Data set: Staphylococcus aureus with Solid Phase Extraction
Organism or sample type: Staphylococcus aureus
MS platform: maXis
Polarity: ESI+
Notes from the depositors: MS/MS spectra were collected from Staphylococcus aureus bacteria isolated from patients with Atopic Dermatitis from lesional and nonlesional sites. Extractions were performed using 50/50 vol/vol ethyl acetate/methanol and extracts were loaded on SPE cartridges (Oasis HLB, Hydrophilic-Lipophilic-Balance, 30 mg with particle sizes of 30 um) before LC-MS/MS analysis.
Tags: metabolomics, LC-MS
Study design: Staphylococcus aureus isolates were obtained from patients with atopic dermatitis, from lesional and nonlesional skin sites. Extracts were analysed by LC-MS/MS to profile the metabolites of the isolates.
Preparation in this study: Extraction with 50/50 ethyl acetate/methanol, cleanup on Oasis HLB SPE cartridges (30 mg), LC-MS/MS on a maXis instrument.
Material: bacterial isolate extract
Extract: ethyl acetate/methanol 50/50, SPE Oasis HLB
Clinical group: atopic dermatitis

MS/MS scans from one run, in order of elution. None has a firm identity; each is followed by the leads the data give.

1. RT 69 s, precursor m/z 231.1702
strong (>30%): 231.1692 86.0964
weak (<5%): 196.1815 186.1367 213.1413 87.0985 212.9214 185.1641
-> C11H23N2O3+; most likely C11H22N2O3 as [M+H]+. No structure assigned. Class: Carboxylic acids and derivatives.
Ranked candidates for C11H22N2O3 [M+H]+: CCCCNCC(=O)NC(C(=O)O)C(C)C (6%) | Leucylvaline, CC(C)CC(N)C(=O)NC(C(=O)O)C(C)C (4%) | none of these (90%)
Assigned peaks: 231.1692 C11H23N2O3+ (precursor) | 185.1641 C10H21N2O+ (loss of CH2O2) | 86.0964 C5H12N+

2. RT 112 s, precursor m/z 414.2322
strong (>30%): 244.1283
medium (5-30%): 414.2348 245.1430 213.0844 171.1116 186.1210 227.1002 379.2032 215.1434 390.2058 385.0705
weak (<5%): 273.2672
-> C18H32N5O6+; most likely C18H31N5O6 as [M+H]+. No structure assigned. Class: Polypeptides. A better scan would help confirm this.
Ranked candidates for C18H31N5O6 [M+H]+: CC(N)C(=O)NC(C(=O)N1CCCC1C(=O)NC(CCC(N)=O)C(=O)O)C(C)C (in silico) (6%) | CCC(C)C(NC(=O)CN)C(=O)N1CCCC1C(=O)NC(CCC(N)=O)C(=O)O (in silico) (5%) | CC(C)CC(NC(=O)CN)C(=O)N1CCCC1C(=O)NC(CCC(N)=O)C(=O)O (in silico) (3%) | none of these (86%)
Assigned peaks: 414.2348 C18H32N5O6+ (precursor) | 244.1283 C10H18N3O4+ | 215.1434 C15H19O+ | 186.1210 C8H16N3O2+ | 171.1116 C8H15N2O2+

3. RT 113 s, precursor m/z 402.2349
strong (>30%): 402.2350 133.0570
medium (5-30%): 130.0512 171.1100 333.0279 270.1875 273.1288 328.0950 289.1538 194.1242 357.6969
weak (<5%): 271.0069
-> Ion formula probably C17H32N5O6+. The call may need more than this one scan.

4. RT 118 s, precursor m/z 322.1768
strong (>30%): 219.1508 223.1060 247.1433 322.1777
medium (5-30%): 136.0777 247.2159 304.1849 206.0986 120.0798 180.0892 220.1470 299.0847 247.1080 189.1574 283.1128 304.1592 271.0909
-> [M+H]+ of C16H23N3O4; probably Val-Phe-Gly, CC(C)C(N)C(=O)NC(Cc1ccccc1)C(=O)NCC(=O)O or a near isomer. Class: Polypeptides.
Ranked candidates for C16H23N3O4 [M+H]+: Val-Phe-Gly, CC(C)C(N)C(=O)NC(Cc1ccccc1)C(=O)NCC(=O)O (73%) | none of these (27%)
Assigned peaks: 322.1777 C16H24N3O4+ (precursor) | 247.1433 C14H19N2O2+ (loss of C2H5NO2) | 247.1080 C13H15N2O3+ (loss of C3H9NO) | 223.1060 C11H15N2O3+ (loss of C5H9NO) | 219.1508 C13H19N2O+ | 120.0798 C8H10N+

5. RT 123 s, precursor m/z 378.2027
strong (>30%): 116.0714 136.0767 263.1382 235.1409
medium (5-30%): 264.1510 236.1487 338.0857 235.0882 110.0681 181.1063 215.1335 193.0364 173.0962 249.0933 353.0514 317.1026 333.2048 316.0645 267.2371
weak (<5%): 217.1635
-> [M+H]+ of C19H27N3O5; probably Tyr-Val-Pro, CC(C)C(NC(=O)C(N)Cc1ccc(O)cc1)C(=O)N1CCCC1C(=O)O or a near isomer. Class: Carboxylic acids and derivatives.
Ranked candidates for C19H27N3O5 [M+H]+: Tyr-Val-Pro, CC(C)C(NC(=O)C(N)Cc1ccc(O)cc1)C(=O)N1CCCC1C(=O)O (74%) | none of these (26%)
Assigned peaks: 264.1510 C17H18N3+ | 263.1382 C14H19N2O3+ | 236.1487 C10H22NO5+ | 181.1063 C7H17O5+ | 173.0962 C12H13O+ | 136.0767 C8H10NO+ | 116.0714 C5H10NO2+

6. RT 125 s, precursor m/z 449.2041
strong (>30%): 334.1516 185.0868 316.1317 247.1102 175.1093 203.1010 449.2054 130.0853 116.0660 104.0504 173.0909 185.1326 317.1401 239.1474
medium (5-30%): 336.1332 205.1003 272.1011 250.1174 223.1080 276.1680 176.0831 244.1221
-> C18H33N4O7S+; most likely C18H32N4O7S as [M+H]+. No structure assigned.
Ranked candidates for C18H32N4O7S [M+H]+: CSCCC(NC(=O)C(NC(=O)C(N)C(C)O)C(C)O)C(=O)N1CCCC1C(=O)O (39%) | none of these (61%)
Assigned peaks: 449.2054 C18H33N4O7S+ (precursor) | 316.1317 C13H22N3O4S+ | 276.1680 C15H22N3O2+ | 250.1174 C12H16N3O3+ | 247.1102 C10H19N2O3S+ | 203.1010 C8H15N2O4+ | 185.1326 C14H17+ | 173.0909 C7H13N2O3+ | 130.0853 C6H12NO2+ | 104.0504 C7H6N+

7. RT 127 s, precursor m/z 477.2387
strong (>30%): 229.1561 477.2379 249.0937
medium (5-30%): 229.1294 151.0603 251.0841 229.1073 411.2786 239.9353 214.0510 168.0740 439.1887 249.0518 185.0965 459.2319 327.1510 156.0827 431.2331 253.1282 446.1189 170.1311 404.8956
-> Ranked ion formulas (unconfirmed): C25H37N2O5S+ 0.31.

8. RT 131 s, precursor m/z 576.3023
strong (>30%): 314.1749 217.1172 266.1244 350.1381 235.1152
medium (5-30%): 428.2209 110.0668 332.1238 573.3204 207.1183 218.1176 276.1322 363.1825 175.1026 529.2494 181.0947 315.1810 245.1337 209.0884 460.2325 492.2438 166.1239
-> Low-mass fragments fit 166.1239 C10H16NO+.

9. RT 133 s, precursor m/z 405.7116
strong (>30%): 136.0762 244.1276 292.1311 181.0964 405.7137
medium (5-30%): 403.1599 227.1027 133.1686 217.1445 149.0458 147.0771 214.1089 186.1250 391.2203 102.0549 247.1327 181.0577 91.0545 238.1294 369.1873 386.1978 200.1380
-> Low-mass fragments fit 102.0549 C4H8NO2+, 91.0545 C7H7+.

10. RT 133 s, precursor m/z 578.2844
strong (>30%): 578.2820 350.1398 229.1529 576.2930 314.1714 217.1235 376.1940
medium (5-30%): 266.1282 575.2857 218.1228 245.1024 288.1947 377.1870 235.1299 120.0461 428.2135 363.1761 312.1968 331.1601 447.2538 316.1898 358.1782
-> No annotation.

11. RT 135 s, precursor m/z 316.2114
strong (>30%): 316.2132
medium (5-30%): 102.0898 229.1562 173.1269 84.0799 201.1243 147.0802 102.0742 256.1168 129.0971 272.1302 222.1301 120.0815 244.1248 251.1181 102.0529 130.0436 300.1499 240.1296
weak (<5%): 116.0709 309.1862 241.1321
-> Ion formula probably C16H30NO5+. The call may need more than this one scan.

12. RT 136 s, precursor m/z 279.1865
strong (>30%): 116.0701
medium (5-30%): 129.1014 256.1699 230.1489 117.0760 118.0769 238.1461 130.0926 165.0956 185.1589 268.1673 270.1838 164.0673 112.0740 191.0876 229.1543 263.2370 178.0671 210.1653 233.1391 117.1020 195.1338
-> Low-mass fragments fit 117.1020 C5H13N2O+, 116.0701 C5H10NO2+.

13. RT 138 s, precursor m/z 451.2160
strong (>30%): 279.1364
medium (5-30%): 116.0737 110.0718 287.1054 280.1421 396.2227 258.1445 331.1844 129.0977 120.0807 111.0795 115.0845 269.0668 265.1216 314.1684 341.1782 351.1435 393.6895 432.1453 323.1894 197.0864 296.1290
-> Low-mass fragments fit 120.0807 C8H10N+, 115.0845 C5H11N2O+.

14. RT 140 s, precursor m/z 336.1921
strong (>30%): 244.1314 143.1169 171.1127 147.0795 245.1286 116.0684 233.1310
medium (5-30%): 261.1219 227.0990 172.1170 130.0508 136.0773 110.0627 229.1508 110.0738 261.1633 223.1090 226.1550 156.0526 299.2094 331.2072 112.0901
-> Precursor loses C3H9NO2 to 245.1286. Low-mass fragments fit 116.0684 C5H10NO2+.

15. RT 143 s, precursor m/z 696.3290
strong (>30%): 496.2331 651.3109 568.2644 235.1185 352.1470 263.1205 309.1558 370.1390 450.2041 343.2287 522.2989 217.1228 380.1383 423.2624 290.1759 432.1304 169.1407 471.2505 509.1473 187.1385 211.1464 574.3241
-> C32H47N7NaO9+; most likely C32H47N7O9 as [M+Na]+. No structure assigned. This ion alone may not settle the call.
Assigned peaks: 651.3109 C31H44N6NaO8+ (loss of CH3NO) | 509.1473 C24H26N2NaO9+ | 217.1228 C14H17O2+ | 169.1407 C6H18N4Na+
